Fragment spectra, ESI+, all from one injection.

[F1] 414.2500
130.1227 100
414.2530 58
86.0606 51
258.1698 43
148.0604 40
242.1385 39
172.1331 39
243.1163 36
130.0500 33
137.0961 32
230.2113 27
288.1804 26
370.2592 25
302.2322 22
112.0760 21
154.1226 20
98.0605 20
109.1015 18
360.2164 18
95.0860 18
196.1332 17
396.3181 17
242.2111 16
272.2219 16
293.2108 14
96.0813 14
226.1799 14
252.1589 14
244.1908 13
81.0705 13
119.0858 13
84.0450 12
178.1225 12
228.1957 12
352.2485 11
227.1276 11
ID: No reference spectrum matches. Ranked ion formulas (unconfirmed): C21H36NO7+ (95% of fragment height). If C21H36NO7+: main product ions: 370.2592 C20H36NO5+, 360.2164 C21H30NO4+, 352.2485 C20H34NO4+, 302.2322 C16H32NO4+, 293.2108 C18H29O3+, 288.1804 C14H26NO5+, 272.2219 C15H30NO3+, 258.1698 C13H24NO4+, 252.1589 C14H22NO3+, 244.1908 C13H26NO3+, 242.2111 C14H28NO2+, 242.1385 C12H20NO4+, 230.2113 C13H28NO2+, 228.1957 C13H26NO2+, 227.1276 C12H19O4+, 226.1799 C13H24NO2+, 196.1332 C11H18NO2+, 178.1225 C11H16NO+, 172.1331 C9H18NO2+, 154.1226 C9H16NO+, 148.0604 C5H10NO4+, 137.0961 C9H13O+, 130.1227 C7H16NO+, 130.0500 C5H8NO3+, 119.0858 C9H11+, 112.0760 C6H10NO+, 109.1015 C8H13+, 98.0605 C5H8NO+, 96.0813 C6H10N+, 95.0860 C7H11+, 86.0606 C4H8NO+, 84.0450 C4H6NO+, 81.0705 C6H9+. Eluted at 222 s.

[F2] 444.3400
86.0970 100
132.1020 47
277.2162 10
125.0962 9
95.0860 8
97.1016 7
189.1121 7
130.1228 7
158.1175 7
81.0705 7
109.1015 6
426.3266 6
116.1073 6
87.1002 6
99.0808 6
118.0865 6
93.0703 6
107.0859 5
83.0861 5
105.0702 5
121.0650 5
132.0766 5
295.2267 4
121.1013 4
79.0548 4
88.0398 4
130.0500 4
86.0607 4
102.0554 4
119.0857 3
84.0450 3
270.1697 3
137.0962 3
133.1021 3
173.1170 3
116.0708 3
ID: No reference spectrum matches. Formula: undetermined. By mass alone: 132.1020 C6H14NO2+, 130.1228 C7H16NO+, 118.0865 C5H12NO2+, 116.1073 C6H14NO+, 109.1015 C8H13+, 107.0859 C8H11+, 99.0808 C6H11O+, 97.1016 C7H13+, 95.0860 C7H11+, 93.0703 C7H9+, 86.0970 C5H12N+, 81.0705 C6H9+. Often a marker: 86.0970 (leucine or isoleucine immonium); isomers are possible. Eluted at 223 s.

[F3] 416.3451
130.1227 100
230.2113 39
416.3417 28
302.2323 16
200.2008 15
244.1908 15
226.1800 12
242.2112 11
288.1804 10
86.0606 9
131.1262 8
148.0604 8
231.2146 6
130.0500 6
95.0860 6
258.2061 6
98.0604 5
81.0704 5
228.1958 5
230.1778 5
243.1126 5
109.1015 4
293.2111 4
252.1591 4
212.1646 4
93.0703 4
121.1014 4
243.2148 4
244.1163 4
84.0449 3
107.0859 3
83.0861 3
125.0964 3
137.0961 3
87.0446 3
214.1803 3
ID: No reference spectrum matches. Formula: undetermined. By mass alone: 130.1227 C7H16NO+, 130.0500 C5H8NO3+, 95.0860 C7H11+, 86.0606 C4H8NO+. Eluted at 223 s.

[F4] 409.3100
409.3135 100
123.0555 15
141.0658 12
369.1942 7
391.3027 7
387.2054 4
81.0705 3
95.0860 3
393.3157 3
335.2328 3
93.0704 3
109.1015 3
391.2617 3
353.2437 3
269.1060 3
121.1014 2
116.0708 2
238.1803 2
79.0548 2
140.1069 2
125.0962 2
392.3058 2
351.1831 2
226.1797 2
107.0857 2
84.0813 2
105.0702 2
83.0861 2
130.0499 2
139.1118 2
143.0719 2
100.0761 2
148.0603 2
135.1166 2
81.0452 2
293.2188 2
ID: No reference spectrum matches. Formula: undetermined. By mass alone: 141.0658 C6H9N2O2+, 139.1118 C9H15O+, 130.0499 C5H8NO3+, 123.0555 C6H7N2O+, 116.0708 C5H10NO2+, 109.1015 C8H13+, 107.0857 C8H11+, 105.0702 C8H9+, 100.0761 C5H10NO+, 95.0860 C7H11+, 93.0704 C7H9+, 84.0813 C5H10N+, 83.0861 C6H11+, 81.0705 C6H9+, 81.0452 C4H5N2+, 79.0548 C6H7+. Eluted at 223 s.

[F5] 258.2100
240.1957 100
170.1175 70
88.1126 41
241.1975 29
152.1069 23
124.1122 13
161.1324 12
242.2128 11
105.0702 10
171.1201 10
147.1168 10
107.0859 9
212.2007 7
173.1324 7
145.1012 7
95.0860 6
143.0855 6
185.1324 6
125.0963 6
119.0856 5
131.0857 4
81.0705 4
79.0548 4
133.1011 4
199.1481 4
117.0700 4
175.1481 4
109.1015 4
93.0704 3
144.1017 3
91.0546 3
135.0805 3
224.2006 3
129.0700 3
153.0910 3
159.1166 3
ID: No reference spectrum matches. Formula: undetermined. Eluted at 227 s.

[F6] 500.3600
500.3599 100 precursor
214.1436 77 C11H20NO3+
172.1331 55 C9H18NO2+
293.2108 38 C18H29O3+
142.1227 24 C8H16NO+
211.1327 24 C12H19O3+
482.3499 23 C27H48NO6+ (loss of H2O)
196.1332 23 C11H18NO2+
154.1225 20 C9H16NO+
109.1015 19 C8H13+
182.1539 14 C11H20NO+
125.0962 13
95.0860 13 C7H11+
100.1125 12 C6H14N+
139.1117 12 C9H15O+
81.0705 12 C6H9+
173.1169 11 C9H17O3+
295.2260 11
83.0861 11 C6H11+
314.2325 10 C17H32NO4+
97.1016 10 C7H13+
296.2220 10 C17H30NO3+
99.0809 10 C6H11O+
370.2588 9 C20H36NO5+
188.1279 9 C9H18NO3+
464.3388 9 C27H46NO5+ (loss of 2 H2O)
130.1227 9 C7H16NO+
308.2573 9
107.0858 9 C8H11+
310.2371 8 C18H32NO3+
93.0703 8 C7H9+
151.1118 8 C10H15O+
158.1175 8 C8H16NO2+
193.1224 8 C12H17O2+
137.0961 8 C9H13O+
198.1487 8 C11H20NO2+
ID: Ion formula probably C27H50NO7+. Estimated probability 0.74. Eluted at 228 s.

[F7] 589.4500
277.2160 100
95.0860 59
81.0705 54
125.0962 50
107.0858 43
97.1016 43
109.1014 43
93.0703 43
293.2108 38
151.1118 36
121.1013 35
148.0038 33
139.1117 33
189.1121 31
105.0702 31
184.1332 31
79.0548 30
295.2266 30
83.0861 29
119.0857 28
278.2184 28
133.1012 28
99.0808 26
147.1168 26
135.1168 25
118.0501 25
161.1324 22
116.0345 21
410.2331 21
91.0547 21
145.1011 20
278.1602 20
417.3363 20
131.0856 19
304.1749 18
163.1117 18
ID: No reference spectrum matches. Formula: undetermined. By mass alone: 161.1324 C12H17+, 151.1118 C10H15O+, 147.1168 C11H15+, 145.1011 C11H13+, 139.1117 C9H15O+, 131.0856 C10H11+, 119.0857 C9H11+, 118.0501 C4H8NO3+, 116.0345 C4H6NO3+, 109.1014 C8H13+, 107.0858 C8H11+, 105.0702 C8H9+, 99.0808 C6H11O+, 97.1016 C7H13+, 95.0860 C7H11+, 93.0703 C7H9+, 91.0547 C7H7+, 83.0861 C6H11+, 81.0705 C6H9+, 79.0548 C6H7+. Often a marker: 91.0547 (benzyl or tropylium); isomers are possible. Eluted at 229 s.

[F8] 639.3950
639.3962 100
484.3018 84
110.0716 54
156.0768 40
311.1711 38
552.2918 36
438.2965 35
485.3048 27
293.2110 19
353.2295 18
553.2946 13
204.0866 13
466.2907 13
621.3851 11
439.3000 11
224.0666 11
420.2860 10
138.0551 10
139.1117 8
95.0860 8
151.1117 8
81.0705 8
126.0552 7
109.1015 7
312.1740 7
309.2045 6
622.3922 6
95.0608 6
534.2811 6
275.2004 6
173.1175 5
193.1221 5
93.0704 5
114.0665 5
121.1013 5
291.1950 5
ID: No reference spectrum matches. Ranked ion formulas (unconfirmed): C32H55N4O9+ (87% of fragment height). Precursor loses H2O to 621.3851. By mass alone: 173.1175 C9H17O3+, 156.0768 C6H10N3O2+, 151.1117 C10H15O+, 139.1117 C9H15O+, 138.0551 C7H8NO2+, 126.0552 C6H8NO2+, 114.0665 C4H8N3O+, 110.0716 C5H8N3+, 109.1015 C8H13+, 95.0860 C7H11+, 95.0608 C5H7N2+, 93.0704 C7H9+, 81.0705 C6H9+. Often a marker: 110.0716 (histidine immonium); isomers are possible. Eluted at 229 s.

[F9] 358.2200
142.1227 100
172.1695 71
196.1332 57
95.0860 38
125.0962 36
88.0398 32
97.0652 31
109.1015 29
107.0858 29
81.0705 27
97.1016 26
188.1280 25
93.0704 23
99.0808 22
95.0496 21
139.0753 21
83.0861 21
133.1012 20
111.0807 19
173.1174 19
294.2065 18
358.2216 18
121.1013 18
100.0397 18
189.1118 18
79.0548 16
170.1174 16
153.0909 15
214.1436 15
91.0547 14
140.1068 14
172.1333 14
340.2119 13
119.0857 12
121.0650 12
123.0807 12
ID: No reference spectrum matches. Formula: undetermined. By mass alone: 173.1174 C9H17O3+, 172.1333 C9H18NO2+, 142.1227 C8H16NO+, 123.0807 C8H11O+, 121.0650 C8H9O+, 119.0857 C9H11+, 111.0807 C7H11O+, 109.1015 C8H13+, 107.0858 C8H11+, 100.0397 C4H6NO2+, 99.0808 C6H11O+, 97.1016 C7H13+, 97.0652 C6H9O+, 95.0860 C7H11+, 95.0496 C6H7O+, 93.0704 C7H9+, 91.0547 C7H7+, 88.0398 C3H6NO2+, 83.0861 C6H11+, 81.0705 C6H9+, 79.0548 C6H7+. Eluted at 230 s.

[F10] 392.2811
392.2795 100 precursor
374.2692 18 C23H36NO3+ (loss of H2O)
346.2738 6 C22H36NO2+ (loss of CH2O2)
95.0860 6 C7H11+
81.0705 6 C6H9+
125.0962 5
375.2766 4 C23H37NO3+•
149.0233 4 C8H5O3+
109.1015 4 C8H13+
107.0859 4 C8H11+
173.1176 4 C9H17O3+
83.0861 4 C6H11+
189.1146 4 C12H15NO+•
93.0703 4 C7H9+
105.0702 4 C8H9+
153.0910 4 C9H13O2+
376.2093 3
79.0548 3 C6H7+
341.1953 3
375.3180 3
276.2006 3
121.1014 3
91.0546 3 C7H7+
375.2225 3
133.1011 3
119.0858 3 C9H11+
155.1066 3 C9H15O2+
99.0808 2 C6H11O+
111.0808 2 C7H11O+
97.1016 2 C7H13+
234.1488 2 C14H20NO2+
135.0805 2 C9H11O+
149.0961 2 C10H13O+
347.2828 2 C22H37NO2+•
185.1196 2 C13H15N+•
137.0962 2 C9H13O+
ID: Ion formula probably C23H38NO4+. Estimated probability 0.78. Eluted at 230 s.

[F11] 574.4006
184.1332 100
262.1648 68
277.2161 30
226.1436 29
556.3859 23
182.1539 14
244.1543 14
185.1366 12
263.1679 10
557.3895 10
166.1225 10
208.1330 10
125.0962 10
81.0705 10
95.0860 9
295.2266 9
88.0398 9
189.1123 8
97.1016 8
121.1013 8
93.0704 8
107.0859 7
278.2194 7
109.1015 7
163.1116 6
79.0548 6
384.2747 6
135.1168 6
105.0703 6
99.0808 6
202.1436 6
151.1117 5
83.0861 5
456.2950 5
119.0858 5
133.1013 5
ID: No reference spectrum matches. Formula: undetermined. By mass alone: 151.1117 C10H15O+, 109.1015 C8H13+, 107.0859 C8H11+, 105.0703 C8H9+, 99.0808 C6H11O+, 97.1016 C7H13+, 95.0860 C7H11+, 93.0704 C7H9+, 88.0398 C3H6NO2+, 83.0861 C6H11+, 81.0705 C6H9+, 79.0548 C6H7+. Eluted at 231 s.

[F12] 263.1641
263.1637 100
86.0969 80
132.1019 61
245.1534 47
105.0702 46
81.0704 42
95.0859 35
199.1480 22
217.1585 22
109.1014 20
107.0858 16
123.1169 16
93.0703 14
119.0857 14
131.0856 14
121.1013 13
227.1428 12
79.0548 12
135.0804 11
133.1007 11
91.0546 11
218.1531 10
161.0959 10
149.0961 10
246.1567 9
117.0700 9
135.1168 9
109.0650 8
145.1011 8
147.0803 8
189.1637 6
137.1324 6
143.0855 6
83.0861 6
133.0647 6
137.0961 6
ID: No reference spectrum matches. Formula: undetermined. Precursor loses H2O to 245.1534, 2 H2O to 227.1428, CH2O2 to 217.1585, CH2O2 + H2O to 199.1480. By mass alone: 149.0961 C10H13O+, 145.1011 C11H13+, 143.0855 C11H11+, 137.1324 C10H17+, 137.0961 C9H13O+, 135.0804 C9H11O+, 131.0856 C10H11+, 123.1169 C9H15+, 119.0857 C9H11+, 117.0700 C9H9+, 109.1014 C8H13+, 109.0650 C7H9O+, 107.0858 C8H11+, 105.0702 C8H9+, 95.0859 C7H11+, 93.0703 C7H9+, 91.0546 C7H7+, 86.0969 C5H12N+, 83.0861 C6H11+, 81.0704 C6H9+, 79.0548 C6H7+. Often a marker: 86.0969 (leucine or isoleucine immonium); isomers are possible. Eluted at 231 s.

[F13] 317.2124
317.2111 100 precursor
146.1175 67
245.1534 45 C16H21O2+ (loss of C4H8O)
271.2053 41 C19H27O+ (loss of CH2O2)
199.1480 40 C15H19+
95.0860 37 C7H11+
299.2012 37 C20H27O2+ (loss of H2O)
100.1124 37
81.0704 36 C6H9+
263.1633 36
215.1429 27 C15H19O+
133.1011 27
93.0703 27 C7H9+
123.1169 27 C9H15+
253.1953 27 C19H25+ (loss of CH2O2 + H2O)
107.0858 26 C8H11+
109.1014 26 C8H13+
83.0861 25 C6H11+
119.0857 25 C9H11+
121.1013 24
131.0856 24 C10H11+
97.1016 23 C7H13+
105.0702 22 C8H9+
145.1012 21 C11H13+
125.0962 20
246.1568 20
298.2014 20
301.2152 20
211.1481 19 C16H19+
217.1585 17 C15H21O+
187.1481 17 C14H19+
264.1673 17
235.1689 16 C15H23O2+ (loss of C5H6O)
149.0960 16 C10H13O+
147.1202 16
91.0546 16 C7H7+
ID: Composition C20H29O3+; not identified further. A better scan would help confirm this. Estimated probability 0.96. Eluted at 233 s.
Structure candidates for C20H28O3 [M+H]+, most likely first: hydroxyretinoate, CC(C=CC1=C(C)C(O)CCC1(C)C)=CC=CC(C)=CC(=O)O: 0.11; something else: 0.89

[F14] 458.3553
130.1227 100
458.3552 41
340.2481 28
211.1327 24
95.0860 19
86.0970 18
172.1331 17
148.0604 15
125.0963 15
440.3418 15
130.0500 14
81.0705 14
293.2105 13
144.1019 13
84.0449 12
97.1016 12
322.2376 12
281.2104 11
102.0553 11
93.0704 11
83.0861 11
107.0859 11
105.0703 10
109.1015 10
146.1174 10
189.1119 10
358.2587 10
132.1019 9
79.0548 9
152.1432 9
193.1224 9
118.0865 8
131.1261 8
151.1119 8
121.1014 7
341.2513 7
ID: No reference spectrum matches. Formula: undetermined. By mass alone: 152.1432 C10H18N+, 151.1119 C10H15O+, 144.1019 C7H14NO2+, 132.1019 C6H14NO2+, 130.1227 C7H16NO+, 130.0500 C5H8NO3+, 118.0865 C5H12NO2+, 109.1015 C8H13+, 107.0859 C8H11+, 105.0703 C8H9+, 102.0553 C4H8NO2+, 97.1016 C7H13+, 95.0860 C7H11+, 93.0704 C7H9+, 86.0970 C5H12N+, 84.0449 C4H6NO+, 83.0861 C6H11+, 81.0705 C6H9+, 79.0548 C6H7+. Often a marker: 86.0970 (leucine or isoleucine immonium); isomers are possible. Eluted at 234 s.

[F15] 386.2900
200.1645 100 C11H22NO2+
154.1590 20 C10H20N+
201.1678 14
196.1332 14 C11H18NO2+
133.1012 9
258.1699 8 C13H24NO4+
116.0708 7 C5H10NO2+
168.1382 7 C10H18NO+
172.1331 7 C9H18NO2+
95.0860 6 C7H11+
109.1015 6 C8H13+
214.1437 5 C11H20NO3+
106.0502 5 C3H8NO3+
81.0704 5 C6H9+
154.1228 5 C9H16NO+
151.1118 5 C10H15O+
179.1066 4 C11H15O2+
212.1645 4 C12H22NO2+
93.0704 4 C7H9+
386.2899 4 precursor
107.0858 4
121.1014 4
351.2150 4
125.0963 3
79.0549 3
105.0702 3
137.0960 3
119.0857 3
369.2261 2
83.0861 2
161.0961 2
259.1696 2
155.1626 2
135.1169 2
277.2159 2
97.1016 2
ID: Ion formula probably C21H40NO5+. Estimated probability 0.59. Eluted at 235 s.

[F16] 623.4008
110.0716 100 C5H8N3+
311.1711 65
156.0767 61 C6H10N3O2+
623.4018 15 precursor
224.0665 15 C9H10N3O4+
277.2161 14 C18H29O2+
312.1741 12
265.1659 10
605.3918 7 C32H53N4O7+ (loss of H2O)
111.0747 6
293.1606 6
468.3078 6 C24H42N3O6+
450.2952 4
93.0703 4 C7H9+
606.3969 4
157.0807 4
156.1016 4
95.0860 4
121.1014 4
135.1169 4
107.0859 4
278.2189 3
178.0609 3
81.0704 3
79.0548 3
388.2959 3
133.1011 3
109.1014 3
125.0962 2
97.1016 2
119.0855 2
105.0702 2
293.2102 2
83.0860 2
433.2821 2
83.0609 2
ID: Ion formula probably C32H55N4O8+. Estimated probability 0.50. Eluted at 235 s.

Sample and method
Organism listed for the study: Homo sapiens
Mass spectrometer: Q Exactive
Preparation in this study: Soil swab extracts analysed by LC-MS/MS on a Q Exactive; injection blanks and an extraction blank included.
Health: post rupture
Material: soil beneath corpse left hip
Treatment: corpse decomposition
Setting: pine forest
Time: 18 days since placement
Title: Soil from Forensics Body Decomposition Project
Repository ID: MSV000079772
